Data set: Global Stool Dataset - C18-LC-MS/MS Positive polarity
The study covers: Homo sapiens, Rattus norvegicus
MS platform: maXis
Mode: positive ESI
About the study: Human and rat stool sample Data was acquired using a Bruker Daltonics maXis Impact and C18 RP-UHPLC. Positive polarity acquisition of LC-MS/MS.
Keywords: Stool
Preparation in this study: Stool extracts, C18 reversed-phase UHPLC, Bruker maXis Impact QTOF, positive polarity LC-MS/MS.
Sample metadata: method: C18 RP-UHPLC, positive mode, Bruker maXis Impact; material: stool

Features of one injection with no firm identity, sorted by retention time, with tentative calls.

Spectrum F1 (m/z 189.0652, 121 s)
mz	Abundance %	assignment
171.0543	100	C10H7N2O+ (loss of H2O)
144.0434	54	C9H6NO+ (loss of CH3NO)
189.0640	31	C10H9N2O2+ (precursor)
120.0428	28
161.0699	18	C9H9N2O+ (loss of CO)
151.9876	12
172.0567	10
173.0655	9
145.0463	8
170.0546	8
106.0616	8
143.0608	8	C9H7N2+ (loss of CH2O2)
139.9847	7
133.1000	6
116.0497	6	C8H6N+ (loss of C2H3NO2)
119.9898	5
162.0554	5
121.0490	5
165.1178	5
143.9868	5
149.9678	5
89.0407	5
111.9719	5
144.0727	5
125.9609	5
125.0145	5
127.0354	5
133.0718	5
153.0678	5
147.0416	4
114.0491	4
100.9875	4
107.0465	4
110.0222	4
138.0552	4
142.0484	4
Interpretation: Likely formula C10H8N2O2 ([M+H]+, ion C10H9N2O2+). A better scan would help confirm this. (p = 0.74).
Candidates for C10H8N2O2 [M+H]+, with the chance of each: 10% 6-(6-oxo-1H-pyridin-2-yl)-1H-pyridin-2-one, O=c1cccc(-c2cccc(=O)[nH]2)[nH]1; 90% other

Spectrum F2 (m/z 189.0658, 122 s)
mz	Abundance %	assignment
171.0547	100	C10H7N2O+ (loss of H2O)
120.0444	31	C7H6NO+ (loss of C3H3NO)
189.0639	31	C10H9N2O2+ (precursor)
144.0452	20
161.0699	17	C9H9N2O+ (loss of CO)
145.0451	12
173.0553	10
172.0547	9
160.0614	8
143.0539	8
97.9656	8
119.0369	7
115.0525	6
144.9580	6
120.0850	5
116.0526	5
170.0677	5
144.0774	4
114.9722	4
162.0534	4	C9H8NO2+ (loss of HCN)
173.9976	4
176.0356	4
64.9074	4
133.0793	4
174.0737	4
180.8041	4
102.9445	4
160.0337	4
107.0482	4
117.0612	3
183.0993	3
118.0634	3
121.9661	3
128.0554	3
100.9583	3
147.0560	3
Interpretation: Likely formula C10H8N2O2 ([M+H]+, ion C10H9N2O2+). A better scan would help confirm this. (p = 0.74).
Candidates for C10H8N2O2 [M+H]+, with the chance of each: 10% 6-(6-oxo-1H-pyridin-2-yl)-1H-pyridin-2-one, O=c1cccc(-c2cccc(=O)[nH]2)[nH]1; 90% other

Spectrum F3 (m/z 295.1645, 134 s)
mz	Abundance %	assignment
136.0746	100	C8H10NO+
119.0490	38	C8H7O+
147.0423	24
137.0773	22
91.0537	17	C7H7+
146.0538	14
148.0467	13
118.0662	12
147.1049	11
107.0488	10	C7H7O+
167.0621	9
78.9577	8
121.0734	8
147.0773	8
156.0306	8
134.0614	8
217.8857	8
129.1012	7	C6H13N2O+
183.1128	7	C9H15N2O2+
204.1231	7	C9H18NO4+ (loss of C6H5N)
74.0758	7
207.9693	7
275.1420	7
248.0412	7
181.0295	7
244.1633	7
174.0920	7
176.0763	7
159.0964	7
162.0517	7
165.0641	7
187.9901	7
196.8730	7
120.0511	7
132.1043	7
172.0784	7
Interpretation: Likely formula C15H22N2O4 ([M+H]+, ion C15H23N2O4+). (p = 0.81).
Candidates for C15H22N2O4 [M+H]+, with the chance of each: 14% H-Tyr-Leu-OH, CC(C)CC(NC(=O)C(N)Cc1ccc(O)cc1)C(=O)O; 5% H-Tyr-Ile-OH, CCC(C)C(NC(=O)C(N)Cc1ccc(O)cc1)C(=O)O; 3% CCCCC(NC(=O)C(N)Cc1ccc(O)cc1)C(=O)O; 78% other

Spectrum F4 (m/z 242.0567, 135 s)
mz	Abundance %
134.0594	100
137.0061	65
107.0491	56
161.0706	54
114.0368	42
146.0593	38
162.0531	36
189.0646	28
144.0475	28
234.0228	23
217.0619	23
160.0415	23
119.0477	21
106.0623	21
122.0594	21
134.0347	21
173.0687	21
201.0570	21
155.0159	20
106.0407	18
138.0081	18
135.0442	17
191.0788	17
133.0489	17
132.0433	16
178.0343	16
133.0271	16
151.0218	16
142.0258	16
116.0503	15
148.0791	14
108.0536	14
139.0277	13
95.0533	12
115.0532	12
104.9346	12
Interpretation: Low-mass fragments fit 115.0532 C9H7+, 107.0491 C7H7O+.

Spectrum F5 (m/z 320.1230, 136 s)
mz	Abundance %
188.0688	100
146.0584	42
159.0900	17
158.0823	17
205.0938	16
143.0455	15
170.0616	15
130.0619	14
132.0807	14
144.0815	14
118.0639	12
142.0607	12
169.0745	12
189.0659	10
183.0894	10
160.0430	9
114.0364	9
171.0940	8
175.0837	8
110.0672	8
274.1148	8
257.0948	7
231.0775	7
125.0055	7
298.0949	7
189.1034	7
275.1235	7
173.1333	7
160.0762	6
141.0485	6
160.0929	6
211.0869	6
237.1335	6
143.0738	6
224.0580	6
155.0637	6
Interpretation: The ion is C15H18N3O5+. A better scan would help confirm this.

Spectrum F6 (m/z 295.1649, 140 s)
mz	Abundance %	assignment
136.0748	100	C8H10NO+
119.0493	25	C8H7O+
137.0782	13
91.0543	8	C7H7+
147.0408	6
104.0587	4
148.0496	4
120.0522	4
120.0856	4
114.0368	4
236.1235	3
277.0929	3
148.0290	3
156.0753	3
107.0464	3
208.1049	3
150.0780	3
190.1274	3
214.0025	3
190.9743	2
137.1028	2
282.0628	2
186.0021	2
255.9942	2
180.0405	2
82.1077	2
129.0402	2
132.9418	2
110.0659	2
118.0639	2
142.1204	2
198.1272	2
200.1243	2
105.0675	2
132.0993	2
138.0542	2
Interpretation: Likely formula C15H22N2O4 ([M+H]+, ion C15H23N2O4+). A better scan would help confirm this. (p = 0.90).
Candidates for C15H22N2O4 [M+H]+, with the chance of each: 7% 2-(6-aminohexanoylamino)-3-(4-hydroxyphenyl)propanoic acid, NCCCCCC(=O)NC(Cc1ccc(O)cc1)C(=O)O; 4% H-Leu-Tyr-OH, CC(C)CC(N)C(=O)NC(Cc1ccc(O)cc1)C(=O)O; 4% H-Tyr-Leu-OH, CC(C)CC(NC(=O)C(N)Cc1ccc(O)cc1)C(=O)O; 3% H-Tyr-Ile-OH, CCC(C)C(NC(=O)C(N)Cc1ccc(O)cc1)C(=O)O; 82% other

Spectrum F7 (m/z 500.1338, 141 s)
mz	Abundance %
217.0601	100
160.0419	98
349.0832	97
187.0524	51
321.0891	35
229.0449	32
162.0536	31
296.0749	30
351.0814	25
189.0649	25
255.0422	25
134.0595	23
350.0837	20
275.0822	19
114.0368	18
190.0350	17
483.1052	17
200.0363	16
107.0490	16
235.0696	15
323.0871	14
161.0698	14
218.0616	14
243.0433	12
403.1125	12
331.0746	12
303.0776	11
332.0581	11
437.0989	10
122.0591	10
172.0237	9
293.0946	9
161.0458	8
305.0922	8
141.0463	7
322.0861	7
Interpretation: Formula candidates: C20H26N3O10S+ 0.20. Neutral losses: NH3 to 483.1052. Low-mass fragments fit 107.0490 C7H7O+.

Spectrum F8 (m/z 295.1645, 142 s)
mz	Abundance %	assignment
136.0747	100	C8H10NO+
119.0481	20	C8H7O+
91.0533	11	C7H7+
137.0769	11
134.0583	7
107.0517	5
118.0653	4	C8H8N+
150.0749	3
121.0628	3
92.0569	2
138.0818	2
109.0658	2
103.0574	2
93.0498	2
250.8962	2
271.1503	2
115.9611	2
212.0162	2
94.0090	2
130.0869	2
208.0103	2
185.0950	2
151.0748	2
172.9372	2
201.0025	2
91.9046	2
105.0669	2
203.0951	2
141.0159	2
144.9998	2
52.9895	2
127.0339	2
226.1814	2
140.1156	2
117.0342	2
124.0539	2
Interpretation: Likely H-Tyr-Leu-OH, CC(C)CC(NC(=O)C(N)Cc1ccc(O)cc1)C(=O)O or a close isomer (C15H22N2O4, [M+H]+). A better scan would help confirm this. (p = 0.71).
Candidates for C15H22N2O4 [M+H]+, with the chance of each: 5% H-Tyr-Ile-OH, CCC(C)C(NC(=O)C(N)Cc1ccc(O)cc1)C(=O)O; 5% H-Tyr-Leu-OH, CC(C)CC(NC(=O)C(N)Cc1ccc(O)cc1)C(=O)O; 90% other

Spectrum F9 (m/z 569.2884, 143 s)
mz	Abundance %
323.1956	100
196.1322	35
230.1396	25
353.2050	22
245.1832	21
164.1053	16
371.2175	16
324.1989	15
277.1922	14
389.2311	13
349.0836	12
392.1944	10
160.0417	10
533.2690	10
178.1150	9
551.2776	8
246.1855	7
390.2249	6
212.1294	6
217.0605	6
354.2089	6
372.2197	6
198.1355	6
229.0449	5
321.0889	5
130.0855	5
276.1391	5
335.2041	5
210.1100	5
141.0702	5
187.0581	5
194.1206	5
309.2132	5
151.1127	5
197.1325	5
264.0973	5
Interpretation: Neutral losses: C12H20O10 to 245.1832. Low-mass fragments fit 141.0702 C11H9+.

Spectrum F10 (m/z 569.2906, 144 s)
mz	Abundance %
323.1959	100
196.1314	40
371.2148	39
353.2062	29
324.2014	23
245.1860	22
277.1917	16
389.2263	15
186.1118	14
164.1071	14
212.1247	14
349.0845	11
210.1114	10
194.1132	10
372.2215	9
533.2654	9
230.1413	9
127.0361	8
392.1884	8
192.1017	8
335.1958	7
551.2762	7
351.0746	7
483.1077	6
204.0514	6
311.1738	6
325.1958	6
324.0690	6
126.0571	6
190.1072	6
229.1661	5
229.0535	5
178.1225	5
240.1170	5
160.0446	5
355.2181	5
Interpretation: Neutral losses: C6H12O6 to 389.2263, C12H20O10 to 245.1860. Low-mass fragments fit 164.1071 C10H14NO+.

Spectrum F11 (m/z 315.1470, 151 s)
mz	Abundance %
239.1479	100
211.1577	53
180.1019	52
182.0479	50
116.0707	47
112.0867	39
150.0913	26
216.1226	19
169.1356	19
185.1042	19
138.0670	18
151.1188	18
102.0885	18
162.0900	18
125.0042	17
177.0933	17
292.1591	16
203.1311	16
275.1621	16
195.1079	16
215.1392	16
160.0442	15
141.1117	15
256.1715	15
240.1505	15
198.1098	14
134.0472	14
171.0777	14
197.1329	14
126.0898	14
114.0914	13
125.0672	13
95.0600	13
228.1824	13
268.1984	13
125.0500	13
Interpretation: Low-mass fragments fit 150.0913 C9H12NO+, 116.0707 C5H10NO2+, 114.0914 C6H12NO+, 95.0600 C5H7N2+.

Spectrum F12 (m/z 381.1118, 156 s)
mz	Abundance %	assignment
160.0419	100	C6H10NO2S+
349.0844	94	C16H17N2O5S+ (loss of CH4O)
133.0269	45
114.0388	41
217.0591	41	C11H9N2O3+
221.0965	37	C16H13O+
243.0466	33	C14H11O2S+
189.0678	32	C7H13N2O2S+
234.0204	29	C11H8NO3S+
107.0493	28	C7H7O+
331.0706	27
209.0400	26	C14H9S+
188.0083	24
255.0427	22	C10H11N2O4S+
163.0421	21	C6H11O3S+
115.0192	20
235.0714	20	C11H11N2O4+
116.0711	19	C5H10NO2+
230.0998	19	C14H16NS+
177.0896	19	C11H13O2+
182.1132	19
172.0400	19
199.0858	19	C12H11N2O+
286.1338	18
285.0699	18
235.1190	17	C13H17NO3+•
139.0223	16	C3H7O6+
191.0705	16	C11H11O3+
129.1023	16	C6H13N2O+
303.0806	16
157.0763	16	C10H9N2+
180.0593	16	C10H12OS+•
131.0461	16
134.0567	16
244.1645	15
362.1610	15
Interpretation: Ion formula probably C17H21N2O6S+. (p = 0.53)

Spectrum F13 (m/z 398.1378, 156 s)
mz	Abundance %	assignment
160.0417	100	C6H10NO2S+
349.0844	75	C16H17N2O5S+ (loss of CH7NO)
217.0603	47	C11H9N2O3+
134.0590	37	C8H8NO+
187.0518	37
114.0356	33
243.0415	29	C9H11N2O4S+
249.0856	28	C12H13N2O4+
301.1180	28	C16H17N2O4+ (loss of CH7NO2S)
255.0419	28	C10H11N2O4S+
247.0741	25	C9H15N2O4S+
194.0800	24	C10H12NO3+
107.0496	23	C7H7O+
221.0912	21	C11H13N2O3+
189.0646	19	C10H9N2O2+
350.0862	19
190.0522	19	C7H12NO3S+
331.0748	18	C16H15N2O4S+ (loss of CH9NO2)
127.0489	18	C5H7N2O2+
162.0528	18
200.0366	17	C8H10NO3S+
147.0432	15	C9H7O2+
122.0593	14	C7H8NO+
303.0782	14	C15H15N2O3S+ (loss of C2H9NO3)
239.1475	13
256.0472	12
336.0950	12
146.0573	12
176.0450	11	C8H6N3O2+
125.0065	11
198.0847	11
232.0598	11
229.1512	11
165.0524	10	C7H7N3O2+•
172.0403	10
142.0305	10
Interpretation: Ion formula probably C17H24N3O6S+. (p = 0.70).
Candidates, with the chance of each: 30% COC(=O)C(NC(=O)C(N)c1ccc(O)cc1)C1NC(C(=O)O)C(C)(C)S1 as [M+H]+; 7% COC1(NC(=O)Cc2ccccc2O)C(=O)N2C(C(=O)O)C(C)(C)SC21 as [M+NH4]+; 3% COC1(NC(=O)Cc2cccc(O)c2)C(=O)N2C(C(=O)O)C(C)(C)SC21 as [M+NH4]+; 3% COC1(NC(=O)COc2ccccc2)C(=O)N2C(C(=O)O)C(C)(C)SC21 as [M+NH4]+; 57% other

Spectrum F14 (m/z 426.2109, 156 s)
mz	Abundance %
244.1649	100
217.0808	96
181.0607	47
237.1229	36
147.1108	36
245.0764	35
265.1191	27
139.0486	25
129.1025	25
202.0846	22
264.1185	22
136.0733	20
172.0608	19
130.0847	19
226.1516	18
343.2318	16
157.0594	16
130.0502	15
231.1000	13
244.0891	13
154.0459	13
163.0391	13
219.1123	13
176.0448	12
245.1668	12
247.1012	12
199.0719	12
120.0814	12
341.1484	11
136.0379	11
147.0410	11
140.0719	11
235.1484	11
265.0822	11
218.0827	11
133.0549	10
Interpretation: Low-mass fragments fit 157.0594 C6H9N2O3+, 130.0502 C5H8NO3+, 129.1025 C6H13N2O+.

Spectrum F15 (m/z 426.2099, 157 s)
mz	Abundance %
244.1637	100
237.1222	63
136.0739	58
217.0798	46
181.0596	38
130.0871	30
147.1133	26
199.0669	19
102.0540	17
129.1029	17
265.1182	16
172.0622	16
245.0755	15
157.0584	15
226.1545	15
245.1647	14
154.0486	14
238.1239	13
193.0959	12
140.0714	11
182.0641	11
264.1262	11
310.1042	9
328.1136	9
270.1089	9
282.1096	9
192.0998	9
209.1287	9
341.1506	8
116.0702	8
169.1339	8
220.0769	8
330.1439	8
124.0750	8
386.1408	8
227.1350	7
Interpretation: Low-mass fragments fit 116.0702 C5H10NO2+, 102.0540 C4H8NO2+.

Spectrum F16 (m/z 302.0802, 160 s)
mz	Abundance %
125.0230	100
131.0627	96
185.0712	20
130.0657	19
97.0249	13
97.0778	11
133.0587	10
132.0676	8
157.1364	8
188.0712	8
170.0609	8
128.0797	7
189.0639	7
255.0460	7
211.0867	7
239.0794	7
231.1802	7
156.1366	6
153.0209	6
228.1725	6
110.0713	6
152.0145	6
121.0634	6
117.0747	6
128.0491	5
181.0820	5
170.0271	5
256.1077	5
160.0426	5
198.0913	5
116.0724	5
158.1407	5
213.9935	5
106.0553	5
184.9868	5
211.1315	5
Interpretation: Low-mass fragments fit 128.0491 C9H6N+, 125.0230 C6H5O3+.
